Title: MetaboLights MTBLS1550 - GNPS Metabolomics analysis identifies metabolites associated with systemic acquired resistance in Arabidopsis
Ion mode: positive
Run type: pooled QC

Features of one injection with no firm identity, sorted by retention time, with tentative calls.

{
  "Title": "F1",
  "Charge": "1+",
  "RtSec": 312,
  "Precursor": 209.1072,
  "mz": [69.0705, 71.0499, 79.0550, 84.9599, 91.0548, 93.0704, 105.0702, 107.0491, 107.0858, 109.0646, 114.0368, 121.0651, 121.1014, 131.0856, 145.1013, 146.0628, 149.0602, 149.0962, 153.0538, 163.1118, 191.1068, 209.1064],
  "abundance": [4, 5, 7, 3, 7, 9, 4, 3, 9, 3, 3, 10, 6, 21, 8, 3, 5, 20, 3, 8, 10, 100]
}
Small ions: 105.0702 C8H9+, 93.0704 C7H9+, 91.0548 C7H7+, 79.0550 C6H7+, 69.0705 C5H9+.

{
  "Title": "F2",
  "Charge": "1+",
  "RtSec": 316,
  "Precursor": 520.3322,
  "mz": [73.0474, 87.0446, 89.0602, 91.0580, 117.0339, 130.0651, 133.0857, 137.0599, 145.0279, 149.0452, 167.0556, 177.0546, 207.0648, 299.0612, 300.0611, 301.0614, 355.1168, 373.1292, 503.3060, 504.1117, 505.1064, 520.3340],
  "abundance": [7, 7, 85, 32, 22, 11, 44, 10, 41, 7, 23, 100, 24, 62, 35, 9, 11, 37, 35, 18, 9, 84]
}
[M+NH4]+ of C22H46O12, probably undecaethylene glycol, OCCOCCOCCOCCOCCOCCOCCOCCOCCOCCOCCO. Likely class: Organooxygen compounds. Estimated probability 0.82.
Structure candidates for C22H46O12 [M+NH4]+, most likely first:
  undecaethylene glycol, OCCOCCOCCOCCOCCOCCOCCOCCOCCOCCOCCO, p=82%
  something else, p=18%
Annotated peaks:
  87.0446 C4H7O2+
  89.0602 C4H9O2+ from *CCOCCO
  117.0339 C8H5O+
  133.0857 C6H13O3+ from *CCOCCOCCO
  137.0599 C8H9O2+
  145.0279 C9H5O2+
  149.0452 C5H9O5+
  167.0556 C5H11O6+
  177.0546 C10H9O3+
  207.0648 C11H11O4+
  503.3060 C22H47O12+ (NH3 lost)
  520.3340 C22H50NO12+ (precursor)

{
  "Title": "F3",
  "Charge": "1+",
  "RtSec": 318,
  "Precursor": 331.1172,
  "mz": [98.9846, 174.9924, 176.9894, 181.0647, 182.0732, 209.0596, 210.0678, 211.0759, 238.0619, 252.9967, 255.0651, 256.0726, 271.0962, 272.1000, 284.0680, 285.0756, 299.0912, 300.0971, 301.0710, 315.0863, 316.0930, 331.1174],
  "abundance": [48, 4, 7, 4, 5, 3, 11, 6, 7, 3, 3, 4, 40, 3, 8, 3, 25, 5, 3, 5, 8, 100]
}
Ion formula probably C18H19O6+. Estimated probability 0.79.
Annotated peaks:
  181.0647 C13H9O+
  182.0732 C13H10O+•
  209.0596 C14H9O2+
  210.0678 C14H10O2+•
  211.0759 C14H11O2+
  255.0651 C15H11O4+ (C3H8O2 lost)
  271.0962 C16H15O4+ (C2H4O2 lost)
  284.0680 C16H12O5+•
  285.0756 C16H13O5+ (C2H6O lost)
  299.0912 C17H15O5+ (CH4O lost)
  301.0710 C16H13O6+ (C2H6 lost)
  315.0863 C17H15O6+ (CH4 lost)
  331.1174 C18H19O6+ (precursor)

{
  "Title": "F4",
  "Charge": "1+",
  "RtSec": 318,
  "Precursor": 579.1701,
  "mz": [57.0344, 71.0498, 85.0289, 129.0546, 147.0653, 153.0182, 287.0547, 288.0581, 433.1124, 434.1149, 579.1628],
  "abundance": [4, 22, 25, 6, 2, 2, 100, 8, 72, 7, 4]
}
[M+H]+ of C27H30O14; a weak lead is Kaempferitrin, CC1OC(Oc2cc(O)c3c(=O)c(OC4OC(C)C(O)C(O)C4O)c(-c4ccc(O)cc4)oc3c2)C(O)C(O)C1O or something close to it.

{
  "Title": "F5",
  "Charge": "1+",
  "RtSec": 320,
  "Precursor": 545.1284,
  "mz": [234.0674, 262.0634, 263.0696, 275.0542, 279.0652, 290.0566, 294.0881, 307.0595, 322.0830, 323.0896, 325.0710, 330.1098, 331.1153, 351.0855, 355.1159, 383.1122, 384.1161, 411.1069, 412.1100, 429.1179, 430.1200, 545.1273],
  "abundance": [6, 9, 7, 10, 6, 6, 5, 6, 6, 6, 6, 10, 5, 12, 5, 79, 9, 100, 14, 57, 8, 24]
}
Ion formula probably C26H25O13+. Estimated probability 0.85.
Annotated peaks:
  279.0652 C17H11O4+
  325.0710 C18H13O6+
  330.1098 C18H18O6+•
  383.1122 C21H19O7+
  429.1179 C22H21O9+
  545.1273 C26H25O13+ (precursor)

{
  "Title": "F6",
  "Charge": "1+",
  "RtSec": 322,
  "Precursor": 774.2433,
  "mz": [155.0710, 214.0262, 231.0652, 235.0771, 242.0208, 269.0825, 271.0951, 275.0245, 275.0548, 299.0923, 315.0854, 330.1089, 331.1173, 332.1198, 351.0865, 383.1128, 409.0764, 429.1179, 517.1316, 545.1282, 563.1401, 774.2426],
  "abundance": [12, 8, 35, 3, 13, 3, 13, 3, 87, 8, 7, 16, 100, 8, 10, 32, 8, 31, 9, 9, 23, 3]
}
Ion formula probably C33H44NO20+. Estimated probability 0.70.
Annotated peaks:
  155.0710 C8H11O3+
  231.0652 C13H11O4+
  275.0548 C14H11O6+
  299.0923 C17H15O5+
  331.1173 C18H19O6+
  351.0865 C20H15O6+
  383.1128 C21H19O7+
  409.0764 C18H17O11+
  429.1179 C22H21O9+
  563.1401 C26H27O14+
  774.2426 C33H44NO20+ (precursor)

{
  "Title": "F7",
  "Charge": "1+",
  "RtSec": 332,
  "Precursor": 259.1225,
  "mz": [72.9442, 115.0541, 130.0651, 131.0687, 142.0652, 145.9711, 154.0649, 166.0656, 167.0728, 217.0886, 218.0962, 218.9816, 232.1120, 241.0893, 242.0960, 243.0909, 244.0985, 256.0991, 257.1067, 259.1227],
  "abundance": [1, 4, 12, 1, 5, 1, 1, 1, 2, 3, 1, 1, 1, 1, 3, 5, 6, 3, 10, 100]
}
Composition C18H15N2+; not identified further.

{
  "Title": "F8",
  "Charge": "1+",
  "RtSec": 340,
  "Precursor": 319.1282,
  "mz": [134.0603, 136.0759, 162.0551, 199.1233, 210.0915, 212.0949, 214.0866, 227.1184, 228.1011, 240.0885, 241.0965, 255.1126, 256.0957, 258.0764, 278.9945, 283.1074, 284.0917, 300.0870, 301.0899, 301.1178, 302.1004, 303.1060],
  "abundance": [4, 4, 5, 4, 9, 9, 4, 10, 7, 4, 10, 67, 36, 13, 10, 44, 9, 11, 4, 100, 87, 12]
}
Composition C16H19N2O5+; not identified further.

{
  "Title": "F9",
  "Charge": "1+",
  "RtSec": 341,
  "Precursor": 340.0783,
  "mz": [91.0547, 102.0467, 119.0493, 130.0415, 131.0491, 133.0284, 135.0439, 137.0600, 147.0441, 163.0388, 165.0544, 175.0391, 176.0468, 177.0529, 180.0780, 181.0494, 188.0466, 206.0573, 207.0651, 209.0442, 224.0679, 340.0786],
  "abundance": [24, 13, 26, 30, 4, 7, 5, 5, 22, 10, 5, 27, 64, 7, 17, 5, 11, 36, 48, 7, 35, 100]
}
Small ions: 91.0547 C7H7+. Formula candidates: C16H15NNaO6+, score 0.08.

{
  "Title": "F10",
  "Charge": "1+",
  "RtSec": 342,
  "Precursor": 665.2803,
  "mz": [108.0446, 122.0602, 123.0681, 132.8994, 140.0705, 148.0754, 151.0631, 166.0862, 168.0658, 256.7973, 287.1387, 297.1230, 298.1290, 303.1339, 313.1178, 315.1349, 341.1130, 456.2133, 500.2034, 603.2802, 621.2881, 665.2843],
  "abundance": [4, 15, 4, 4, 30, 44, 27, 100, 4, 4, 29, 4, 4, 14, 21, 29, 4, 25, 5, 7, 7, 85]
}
Small ions: 140.0705 C7H10NO2+, 122.0602 C7H8NO+.

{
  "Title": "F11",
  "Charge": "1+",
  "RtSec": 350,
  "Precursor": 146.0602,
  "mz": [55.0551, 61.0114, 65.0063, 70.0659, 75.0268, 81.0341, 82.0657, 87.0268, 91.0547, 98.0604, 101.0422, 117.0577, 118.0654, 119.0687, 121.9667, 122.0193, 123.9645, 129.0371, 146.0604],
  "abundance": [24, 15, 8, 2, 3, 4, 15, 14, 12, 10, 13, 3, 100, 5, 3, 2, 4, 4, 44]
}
Ion formula probably C9H8NO+. Estimated probability 0.90.
Annotated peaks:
  81.0341 C5H5O+ (C4H3N lost)
  91.0547 C7H7+ (C2HNO lost)
  118.0654 C8H8N+ (CO lost)
  146.0604 C9H8NO+ (precursor)

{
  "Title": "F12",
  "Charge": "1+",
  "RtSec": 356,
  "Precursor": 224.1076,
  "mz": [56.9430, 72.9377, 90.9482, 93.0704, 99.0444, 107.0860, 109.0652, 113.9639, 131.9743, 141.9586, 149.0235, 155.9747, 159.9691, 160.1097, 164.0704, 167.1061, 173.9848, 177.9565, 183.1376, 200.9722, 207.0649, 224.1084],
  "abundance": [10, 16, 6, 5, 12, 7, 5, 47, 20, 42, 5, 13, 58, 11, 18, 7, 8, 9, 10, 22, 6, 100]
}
Composition C10H19NNaOS+; not identified further. This ion alone may not settle the call. Some main peaks are unassigned, so the spectrum may be mixed.

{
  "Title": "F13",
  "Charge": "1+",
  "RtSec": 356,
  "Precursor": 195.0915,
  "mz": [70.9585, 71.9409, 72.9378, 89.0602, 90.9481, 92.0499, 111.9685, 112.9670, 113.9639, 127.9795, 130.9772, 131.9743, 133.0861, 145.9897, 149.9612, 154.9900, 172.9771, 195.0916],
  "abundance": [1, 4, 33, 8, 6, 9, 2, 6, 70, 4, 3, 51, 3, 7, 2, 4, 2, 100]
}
Ion formula probably C13H11N2+. The call may need more than this one scan. Some main peaks are unassigned, so the spectrum may be mixed.

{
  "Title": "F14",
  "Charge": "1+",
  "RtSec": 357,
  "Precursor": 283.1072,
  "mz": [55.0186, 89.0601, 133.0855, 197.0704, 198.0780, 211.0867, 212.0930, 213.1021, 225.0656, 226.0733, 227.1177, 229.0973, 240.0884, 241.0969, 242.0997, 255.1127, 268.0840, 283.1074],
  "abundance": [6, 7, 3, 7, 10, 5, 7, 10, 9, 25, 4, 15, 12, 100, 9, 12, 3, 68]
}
Ion formula probably C16H15N2O3+. The call may need more than this one scan. Estimated probability 0.57.
Annotated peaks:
  55.0186 C3H3O+
  197.0704 C12H9N2O+ (C4H6O2 lost)
  211.0867 C13H11N2O+ (C3H4O2 lost)
  213.1021 C13H13N2O+ (C3H2O2 lost)
  225.0656 C13H9N2O2+ (C3H6O lost)
  226.0733 C13H10N2O2+•
  229.0973 C13H13N2O2+ (C3H2O lost)
  241.0969 C14H13N2O2+ (C2H2O lost)
  255.1127 C15H15N2O2+ (CO lost)
  283.1074 C16H15N2O3+ (precursor)

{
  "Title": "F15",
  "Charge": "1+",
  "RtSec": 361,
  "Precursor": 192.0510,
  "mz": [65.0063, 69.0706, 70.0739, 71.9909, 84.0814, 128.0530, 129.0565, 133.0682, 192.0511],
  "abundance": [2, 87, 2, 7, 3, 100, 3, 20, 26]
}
[M+H]+ of C7H13NOS2, probably 1-isothiocyanato-5-(methylsulfinyl)pentane, C[S+]([O-])CCCCCN=C=S. Likely class: Sulfoxides. Estimated probability 0.75.
Structure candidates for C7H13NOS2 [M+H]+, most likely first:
  1-isothiocyanato-5-(methylsulfinyl)pentane, C[S+]([O-])CCCCCN=C=S, p=75%
  something else, p=25%
Annotated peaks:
  69.0706 C5H9+
  71.9909 C2H2NS+
  128.0530 C6H10NS+ from *CCCCCN=C=S
  133.0682 C6H13OS+ from *CCCCC[S+](C)[O-]
  192.0511 C7H14NOS2+ (precursor)
